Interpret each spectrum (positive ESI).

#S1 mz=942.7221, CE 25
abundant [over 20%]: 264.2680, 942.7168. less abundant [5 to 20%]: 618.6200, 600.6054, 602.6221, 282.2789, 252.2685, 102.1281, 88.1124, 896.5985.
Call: A weak lead: Hex2Cer 41:1;O2, C53H101NO13, [M+H-H2O]+. (p = 0.69). Observed at 12.5 min.
Assigned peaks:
88.1124 C5H14N+
102.1281 C6H16N+
252.2685 C17H34N+
264.2680 C18H34N+
282.2789 C18H36NO+
602.6221 C41H80NO+
618.6200 C41H80NO2+
942.7168 C53H100NO12+ (precursor)

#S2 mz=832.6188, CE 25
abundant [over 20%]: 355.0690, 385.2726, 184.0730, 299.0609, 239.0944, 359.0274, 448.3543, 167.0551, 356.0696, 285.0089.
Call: Composition C49H87NO7P+; not identified further. Observed at 12.5 min.

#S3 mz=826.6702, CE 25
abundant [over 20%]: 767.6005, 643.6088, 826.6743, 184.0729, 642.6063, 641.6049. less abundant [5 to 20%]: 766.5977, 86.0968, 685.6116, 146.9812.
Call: Losses from the precursor: C3H9N to 767.6005. Fragments with one fitting formula: 86.0968 C5H12N+. Observed at 12.6 min.

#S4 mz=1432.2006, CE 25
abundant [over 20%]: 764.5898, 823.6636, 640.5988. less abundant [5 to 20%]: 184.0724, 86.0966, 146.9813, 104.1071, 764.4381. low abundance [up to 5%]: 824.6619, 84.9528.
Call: Fragments with one fitting formula: 104.1071 C5H14NO+, 86.0966 C5H12N+. Observed at 12.6 min.

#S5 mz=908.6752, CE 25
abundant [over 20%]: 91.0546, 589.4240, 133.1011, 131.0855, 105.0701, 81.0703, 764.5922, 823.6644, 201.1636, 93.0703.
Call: Tentative composition C59H90NO6+. Observed at 12.6 min.
Assigned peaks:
81.0703 C6H9+
91.0546 C7H7+
93.0703 C7H9+
105.0701 C8H9+
131.0855 C10H11+
133.1011 C10H13+
201.1636 C15H21+
589.4240 C39H57O4+
764.5922 C56H76O+•

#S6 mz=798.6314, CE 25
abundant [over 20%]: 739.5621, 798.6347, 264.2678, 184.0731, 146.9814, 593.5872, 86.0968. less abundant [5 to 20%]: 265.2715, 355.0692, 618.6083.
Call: Tentative composition C44H90NNaO7P+. Likely class: Glycerophospholipids. (p = 0.87). Observed at 12.6 min.
Assigned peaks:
86.0968 C5H12N+
146.9814 C2H5NaO4P+
264.2678 C16H35NNa+
593.5872 C39H77O3+
739.5621 C41H81NaO7P+ (loss of C3H9N)
798.6347 C44H90NNaO7P+ (precursor)

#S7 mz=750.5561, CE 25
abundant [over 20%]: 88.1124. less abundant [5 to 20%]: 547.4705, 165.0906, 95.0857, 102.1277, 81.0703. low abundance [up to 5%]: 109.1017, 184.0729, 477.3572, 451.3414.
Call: Fragments with one fitting formula: 102.1277 C6H16N+, 95.0857 C7H11+, 88.1124 C5H14N+, 81.0703 C6H9+. Observed at 12.6 min.

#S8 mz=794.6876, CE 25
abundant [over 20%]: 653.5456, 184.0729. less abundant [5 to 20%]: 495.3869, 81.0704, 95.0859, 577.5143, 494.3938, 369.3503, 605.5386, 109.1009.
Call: Fragments with one fitting formula: 109.1009 C8H13+, 95.0859 C7H11+, 81.0704 C6H9+. Observed at 12.7 min.

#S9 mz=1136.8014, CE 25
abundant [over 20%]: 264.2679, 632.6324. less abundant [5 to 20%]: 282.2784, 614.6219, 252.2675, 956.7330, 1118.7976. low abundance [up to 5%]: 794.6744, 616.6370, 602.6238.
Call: Likely formula C60H113NO18 ([M+H]+, ion C60H114NO18+). Likely class: Sphingolipids. (p = 0.99). Observed at 12.7 min.
Candidates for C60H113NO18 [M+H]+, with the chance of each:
CCCCCCCCCCCCCC=CC(O)C(COC1OC(CO)C(OC2OC(CO)C(OC3OC(CO)C(O)C(O)C3O)C(O)C2O)C(O)C1O)NC(=O)CCCCCCCCCCCCCCCCCCCCCCC, p=22%
CCCCCCCCCCCCCC=CC(O)C(COC1OC(CO)C(O)C(OC2OC(CO)C(O)C(O)C2O)C1OC1OC(CO)C(O)C(O)C1O)NC(=O)CCCCCCCCCCCCCCCCCCCCCCC, p=11%
CCCCCCCCCCCCCC=CC(O)C(COC1OC(COC2OC(CO)C(OC3OC(CO)C(O)C(O)C3O)C(O)C2O)C(O)C(O)C1O)NC(=O)CCCCCCCCCCCCCCCCCCCCCCC, p=9%
iGb3Cer d18:1/24:0, CCCCCCCCCCCCCC=CC(O)C(COC1OC(CO)C(OC2OC(CO)C(O)C(OC3OC(CO)C(O)C(O)C3O)C2O)C(O)C1O)NC(=O)CCCCCCCCCCCCCCCCCCCCCCC, p=8%
other, p=50%
Assigned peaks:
264.2679 C18H34N+
282.2784 C18H36NO+
632.6324 C42H82NO2+
1118.7976 C60H112NO17+ (loss of H2O)

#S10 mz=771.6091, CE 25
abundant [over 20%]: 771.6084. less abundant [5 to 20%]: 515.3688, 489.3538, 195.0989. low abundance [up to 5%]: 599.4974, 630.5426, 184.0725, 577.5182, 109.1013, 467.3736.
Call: Fragments with one fitting formula: 109.1013 C8H13+. Observed at 12.7 min.

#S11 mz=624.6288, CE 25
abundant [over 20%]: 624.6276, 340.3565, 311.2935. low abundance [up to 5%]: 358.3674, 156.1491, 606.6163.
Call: Likely formula C40H81NO3 ([M+H]+, ion C40H82NO3+). (p = 0.96). Observed at 12.7 min.
Candidates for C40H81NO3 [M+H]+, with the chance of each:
2-[2-hydroxyethyl(octadecyl)amino]ethyl octadecanoate, CCCCCCCCCCCCCCCCCCN(CCO)CCOC(=O)CCCCCCCCCCCCCCCCC, p=30%
other, p=70%
Assigned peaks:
340.3565 C22H46NO+
624.6276 C40H82NO3+ (precursor)

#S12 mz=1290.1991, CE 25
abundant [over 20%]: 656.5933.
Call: Composition C82H158N2NaO6+; not identified further. This ion alone may not settle the call. Some main peaks are unassigned, so the spectrum may be mixed. Observed at 12.8 min.

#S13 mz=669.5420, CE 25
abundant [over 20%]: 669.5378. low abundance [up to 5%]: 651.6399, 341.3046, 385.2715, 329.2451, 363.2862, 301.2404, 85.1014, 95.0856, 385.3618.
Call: Fragments with one fitting formula: 95.0856 C7H11+, 85.1014 C6H13+. Observed at 12.8 min.

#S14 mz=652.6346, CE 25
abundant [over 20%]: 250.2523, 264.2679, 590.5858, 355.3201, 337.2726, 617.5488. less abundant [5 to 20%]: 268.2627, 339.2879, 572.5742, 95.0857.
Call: Fragments with one fitting formula: 95.0857 C7H11+. Observed at 12.8 min.

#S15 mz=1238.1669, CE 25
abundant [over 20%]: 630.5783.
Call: Composition C78H154N2NaO6+; not identified further. This ion alone may not settle the call. Some main peaks are unassigned, so the spectrum may be mixed. Observed at 12.8 min.

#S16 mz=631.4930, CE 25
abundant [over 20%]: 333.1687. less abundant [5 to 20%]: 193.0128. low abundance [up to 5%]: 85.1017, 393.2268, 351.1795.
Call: [M+H]+ of C39H66O6; a weak lead is tris-decyl benzene-1,2,4-tricarboxylate, CCCCCCCCCCOC(=O)c1ccc(C(=O)OCCCCCCCCCC)c(C(=O)OCCCCCCCCCC)c1 or something close to it. Likely class: Benzene and substituted derivatives. (p = 0.52). Observed at 12.9 min.
Candidates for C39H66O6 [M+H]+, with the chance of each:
tris-decyl benzene-1,2,4-tricarboxylate, CCCCCCCCCCOC(=O)c1ccc(C(=O)OCCCCCCCCCC)c(C(=O)OCCCCCCCCCC)c1, p=25%
tris(8-methylnonyl) benzene-1,2,4-tricarboxylate, CC(C)CCCCCCCOC(=O)c1ccc(C(=O)OCCCCCCCC(C)C)c(C(=O)OCCCCCCCC(C)C)c1, p=18%
tris(8-methylnonyl) benzene-1,2,3-tricarboxylate, CC(C)CCCCCCCOC(=O)c1cccc(C(=O)OCCCCCCCC(C)C)c1C(=O)OCCCCCCCC(C)C, p=5%
tris-decyl benzene-1,2,3-tricarboxylate, CCCCCCCCCCOC(=O)c1cccc(C(=O)OCCCCCCCCCC)c1C(=O)OCCCCCCCCCC, p=4%
CC(C)CCC(COC(=O)c1ccc(C(=O)OCC(CCC(C)C)C(C)C)c(C(=O)OCC(CCC(C)C)C(C)C)c1)C(C)C, p=3%
other, p=45%
Assigned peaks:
85.1017 C6H13+
193.0128 C9H5O5+
333.1687 C19H25O5+

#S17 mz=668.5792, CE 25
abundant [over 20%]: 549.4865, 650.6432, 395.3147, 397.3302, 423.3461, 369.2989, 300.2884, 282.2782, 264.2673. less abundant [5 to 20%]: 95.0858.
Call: Tentative composition C40H78NO6+. Observed at 12.9 min.
Assigned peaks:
95.0858 C7H11+
369.2989 C22H41O4+
395.3147 C24H43O4+
397.3302 C24H45O4+
423.3461 C26H47O4+
549.4865 C35H65O4+

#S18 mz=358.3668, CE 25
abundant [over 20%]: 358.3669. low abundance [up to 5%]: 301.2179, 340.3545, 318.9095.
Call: Tentative composition C22H48NO2+. Observed at 12.9 min.

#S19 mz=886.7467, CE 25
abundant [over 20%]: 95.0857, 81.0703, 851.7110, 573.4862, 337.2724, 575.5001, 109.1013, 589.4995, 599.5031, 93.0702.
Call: Losses from the precursor: H2O + NH3 to 851.7110. Fragments with one fitting formula: 109.1013 C8H13+, 95.0857 C7H11+, 93.0702 C7H9+, 81.0703 C6H9+. Observed at 12.9 min.

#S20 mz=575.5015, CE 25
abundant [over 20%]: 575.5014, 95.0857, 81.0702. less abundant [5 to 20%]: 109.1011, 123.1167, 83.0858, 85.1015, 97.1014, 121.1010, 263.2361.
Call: Tentative composition C37H67O4+. Observed at 13.0 min.
Assigned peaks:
81.0702 C6H9+
83.0858 C6H11+
85.1015 C6H13+
95.0857 C7H11+
97.1014 C7H13+
109.1011 C8H13+
121.1010 C9H13+
123.1167 C9H15+
575.5014 C37H67O4+ (precursor)

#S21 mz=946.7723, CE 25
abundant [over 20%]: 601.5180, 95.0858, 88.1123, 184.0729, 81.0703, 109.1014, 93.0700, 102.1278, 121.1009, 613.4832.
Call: Fragments with one fitting formula: 121.1009 C9H13+, 109.1014 C8H13+, 102.1278 C6H16N+, 95.0858 C7H11+, 93.0700 C7H9+, 88.1123 C5H14N+, 81.0703 C6H9+. Observed at 13.0 min.

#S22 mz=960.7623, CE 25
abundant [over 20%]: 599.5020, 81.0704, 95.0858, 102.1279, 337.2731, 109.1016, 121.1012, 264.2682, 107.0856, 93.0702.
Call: Tentative composition C61H102NO7+. (p = 0.84). Observed at 13.0 min.
Assigned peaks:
81.0704 C6H9+
93.0702 C7H9+
95.0858 C7H11+
107.0856 C8H11+
109.1016 C8H13+
121.1012 C9H13+
264.2682 C18H34N+
337.2731 C21H37O3+
599.5020 C39H67O4+

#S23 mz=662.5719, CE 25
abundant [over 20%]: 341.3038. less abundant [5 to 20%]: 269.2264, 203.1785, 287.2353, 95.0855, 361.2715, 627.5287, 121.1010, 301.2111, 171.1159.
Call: Fragments with one fitting formula: 121.1010 C9H13+, 95.0855 C7H11+. Observed at 13.0 min.

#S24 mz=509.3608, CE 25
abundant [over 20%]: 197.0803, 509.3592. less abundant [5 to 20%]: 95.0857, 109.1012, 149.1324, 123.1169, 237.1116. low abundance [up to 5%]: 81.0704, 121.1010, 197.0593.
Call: Tentative composition C33H49O4+. (p = 0.59). Observed at 13.1 min.
Assigned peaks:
81.0704 C6H9+
95.0857 C7H11+
109.1012 C8H13+
121.1010 C9H13+
123.1169 C9H15+
149.1324 C11H17+
197.0593 C13H9O2+
197.0803 C10H13O4+
237.1116 C13H17O4+
509.3592 C33H49O4+ (precursor)

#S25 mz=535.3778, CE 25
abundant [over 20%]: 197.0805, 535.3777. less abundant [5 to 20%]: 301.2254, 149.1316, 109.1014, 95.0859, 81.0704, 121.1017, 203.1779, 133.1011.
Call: Tentative composition C35H51O4+. (p = 0.69). Observed at 13.1 min.
Assigned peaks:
81.0704 C6H9+
95.0859 C7H11+
109.1014 C8H13+
121.1017 C9H13+
133.1011 C10H13+
197.0805 C10H13O4+
535.3777 C35H51O4+ (precursor)

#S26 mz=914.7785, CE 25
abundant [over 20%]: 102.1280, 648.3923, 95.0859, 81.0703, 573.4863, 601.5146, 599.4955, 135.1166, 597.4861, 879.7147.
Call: Tentative composition C57H104NO7+. The call may need more than this one scan. (p = 0.71). Observed at 13.2 min.
Assigned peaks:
81.0703 C6H9+
95.0859 C7H11+
135.1166 C10H15+
573.4863 C37H65O4+
597.4861 C39H65O4+

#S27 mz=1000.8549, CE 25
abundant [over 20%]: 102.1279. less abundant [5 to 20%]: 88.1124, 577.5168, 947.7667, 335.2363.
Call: Fragments with one fitting formula: 102.1279 C6H16N+, 88.1124 C5H14N+. Observed at 13.2 min.

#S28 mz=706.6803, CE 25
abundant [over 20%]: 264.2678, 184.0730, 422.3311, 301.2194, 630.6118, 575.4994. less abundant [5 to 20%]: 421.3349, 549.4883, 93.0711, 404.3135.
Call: No annotation. Observed at 13.3 min.

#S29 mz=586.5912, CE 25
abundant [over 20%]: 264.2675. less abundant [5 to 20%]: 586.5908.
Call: Tentative composition C40H76NO+. This ion alone may not settle the call. Observed at 13.3 min.

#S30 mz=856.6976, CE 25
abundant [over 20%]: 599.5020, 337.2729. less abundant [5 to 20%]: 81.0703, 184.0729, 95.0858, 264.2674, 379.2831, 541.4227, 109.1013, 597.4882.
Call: Fragments with one fitting formula: 109.1013 C8H13+, 95.0858 C7H11+, 81.0703 C6H9+. Observed at 13.4 min.

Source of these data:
Mass spectrometer: Thermo Q Exactive Plus Orbitrap
Method: positive mode, reversed phase C18
Run type: pooled QC
Run details: chromatography: Reversed phase; ACQUITY UPLC CSH C18 (100 x 2.1mm,1.7um); material: Liver
Dataset: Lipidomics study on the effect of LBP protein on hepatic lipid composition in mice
